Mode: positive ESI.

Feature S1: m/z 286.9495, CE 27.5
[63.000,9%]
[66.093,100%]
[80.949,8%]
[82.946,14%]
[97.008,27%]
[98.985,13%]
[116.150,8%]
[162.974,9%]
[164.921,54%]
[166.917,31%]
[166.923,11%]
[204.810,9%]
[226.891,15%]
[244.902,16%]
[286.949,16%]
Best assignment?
Likely inorganic or metal-containing ion. A better scan would help confirm this. The spectrum may be mixed. Retention time: 2038 s.

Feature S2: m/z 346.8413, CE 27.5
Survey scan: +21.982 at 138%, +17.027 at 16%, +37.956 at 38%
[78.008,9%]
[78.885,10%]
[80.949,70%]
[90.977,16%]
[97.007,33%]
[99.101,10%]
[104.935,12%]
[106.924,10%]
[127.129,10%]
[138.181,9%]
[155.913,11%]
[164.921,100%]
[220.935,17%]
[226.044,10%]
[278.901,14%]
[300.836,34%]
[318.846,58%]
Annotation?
Likely inorganic or metal-containing ion. Retention time: 2038 s.

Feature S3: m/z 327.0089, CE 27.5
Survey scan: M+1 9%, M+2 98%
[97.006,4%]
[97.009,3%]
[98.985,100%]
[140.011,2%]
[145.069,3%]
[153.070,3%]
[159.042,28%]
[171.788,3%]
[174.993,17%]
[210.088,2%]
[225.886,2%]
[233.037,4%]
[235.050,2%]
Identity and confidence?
Tentative composition C9H19Cl3O4P+. Retention time: 2037 s.

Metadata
Source: Homo sapiens
Acquired on: Thermo Q Exactive Orbitrap
Preparation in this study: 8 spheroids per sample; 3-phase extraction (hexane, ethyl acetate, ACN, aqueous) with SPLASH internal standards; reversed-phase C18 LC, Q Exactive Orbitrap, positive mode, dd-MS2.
Sample metadata: extract: hexane phase; method: hexane phase; reversed phase C18; positive mode; material: Adipocyte spheroids; time: day 12; strain: TERT-hWA; treatment: adipogenic differentiation cocktail
Dataset: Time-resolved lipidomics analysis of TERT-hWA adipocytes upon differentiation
